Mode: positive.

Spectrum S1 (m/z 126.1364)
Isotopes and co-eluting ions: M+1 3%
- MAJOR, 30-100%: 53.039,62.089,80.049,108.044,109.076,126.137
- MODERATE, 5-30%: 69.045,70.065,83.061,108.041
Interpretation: No confident formula. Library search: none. Retention time: 497 s. Energy setting: 35.

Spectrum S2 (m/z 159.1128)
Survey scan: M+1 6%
- MAJOR, 30-100%: 131.118 [C6H15N2O+]
- MODERATE, 5-30%: 70.065 [C4H8N+],88.076 [C4H10NO+],159.113 [C7H15N2O2+ (precursor)]
- MINOR, 0-5%: 84.081,98.060 [C5H8NO+],113.107
Interpretation: Likely 4-(2-hydroxyethyl)piperazine-1-carbaldehyde, O=CN1CCN(CCO)CC1 (C7H14N2O2, [M+H]+). Class: Diazinanes. (p = 0.74). Retention time: 498 s. Energy setting: 35.
Structure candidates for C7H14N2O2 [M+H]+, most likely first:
- 4-(2-hydroxyethyl)piperazine-1-carbaldehyde, O=CN1CCN(CCO)CC1 74%
- 1-(2-hydroxyethyl)-3-methylpiperazin-2-one, CC1NCCN(CCO)C1=O 3%
- not listed 23%

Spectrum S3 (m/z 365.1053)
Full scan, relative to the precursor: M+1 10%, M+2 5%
- MAJOR, 30-100%: 203.053 [C6H12NaO6+],365.106 [C12H22NaO11+ (precursor)]
- MODERATE, 5-30%: 185.042 [C6H10NaO5+],237.954,279.965
- MINOR, 0-5%: 164.930,175.954,219.943,280.092,323.956
Interpretation: C12H22NaO11+; most likely C12H22O11 as [M+Na]+. No structure assigned. (p = 0.82). Retention time: 499 s. Energy setting: 35.

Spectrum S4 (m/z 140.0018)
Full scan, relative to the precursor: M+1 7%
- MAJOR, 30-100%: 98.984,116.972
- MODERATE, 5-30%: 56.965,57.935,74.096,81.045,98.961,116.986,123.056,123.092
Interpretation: Likely inorganic or metal-containing ion. (p = 0.80). Retention time: 499 s. Energy setting: 35.

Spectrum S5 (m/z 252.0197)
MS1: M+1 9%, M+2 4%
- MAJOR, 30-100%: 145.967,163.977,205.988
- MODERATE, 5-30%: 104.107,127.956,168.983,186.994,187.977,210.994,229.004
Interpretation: Likely inorganic or metal-containing ion. (p = 0.80). Retention time: 499 s. Energy setting: 35.

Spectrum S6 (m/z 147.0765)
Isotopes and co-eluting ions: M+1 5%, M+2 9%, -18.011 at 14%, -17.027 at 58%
- MAJOR, 30-100%: 84.044 [C4H6NO+],101.017,130.050 [C5H8NO3+]
- MODERATE, 5-30%: 56.049 [C3H6N+],99.092
- MINOR, 0-5%: 64.927,101.071,102.055,123.964,147.076 [C5H11N2O3+ (precursor)]
Interpretation: Likely Glutamine, NC(=O)CCC(N)C(=O)O (C5H10N2O3, [M+H]+). Class: Carboxylic acids and derivatives. (p = 0.89). Retention time: 499 s. Energy setting: 35.
Structure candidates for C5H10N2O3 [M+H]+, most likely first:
- Glutamine, NC(=O)CCC(N)C(=O)O 89%
- not listed 11%

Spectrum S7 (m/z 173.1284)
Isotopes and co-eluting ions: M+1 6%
- MAJOR, 30-100%: 87.044 [C4H7O2+],130.086 [C6H12NO2+],131.118 [C6H15N2O+],173.129 [C8H17N2O2+ (precursor)]
- MODERATE, 5-30%: 70.065 [C4H8N+],88.076 [C4H10NO+],98.984,112.076 [C6H10NO+],113.107 [C6H13N2+],116.071 [C5H10NO2+]
Interpretation: [M+H]+ of C8H16N2O2; a weak lead is 1-[4-(2-hydroxyethyl)piperazin-1-yl]ethanone, CC(=O)N1CCN(CCO)CC1 or something close to it. (p = 0.51). Retention time: 499 s. Energy setting: 35.
Structure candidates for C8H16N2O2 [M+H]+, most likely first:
- 1-[4-(2-hydroxyethyl)piperazin-1-yl]ethanone, CC(=O)N1CCN(CCO)CC1 40%
- 2-piperazin-1-ylethyl acetate, CC(=O)OCCN1CCNCC1 11%
- not listed 49%

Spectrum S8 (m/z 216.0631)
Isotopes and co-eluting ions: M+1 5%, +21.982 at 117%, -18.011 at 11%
- MAJOR, 30-100%: 62.060 [C2H8NO+],98.984 [H4O4P+],133.930,198.053 [C5H13NO5P+]
- MODERATE, 5-30%: 76.107,154.956
Interpretation: Likely glycerol-3-phosphoethanolamine, NCCOP(=O)(O)OCC(O)CO (C5H14NO6P, [M+H]+). Class: Glycerophospholipids. (p = 0.83). Retention time: 500 s. Energy setting: 35.
Structure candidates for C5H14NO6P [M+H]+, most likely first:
- glycerol-3-phosphoethanolamine, NCCOP(=O)(O)OCC(O)CO 83%
- not listed 17%

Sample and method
Source: Homo sapiens
Acquired on: Thermo Orbitrap Fusion Lumos Tribrid
Study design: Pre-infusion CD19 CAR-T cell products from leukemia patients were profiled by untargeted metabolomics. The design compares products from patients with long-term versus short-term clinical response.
Material: pre-infusion CD19 CAR-T cells
Clinical group: leukemia
Method: HILIC positive mode
Sample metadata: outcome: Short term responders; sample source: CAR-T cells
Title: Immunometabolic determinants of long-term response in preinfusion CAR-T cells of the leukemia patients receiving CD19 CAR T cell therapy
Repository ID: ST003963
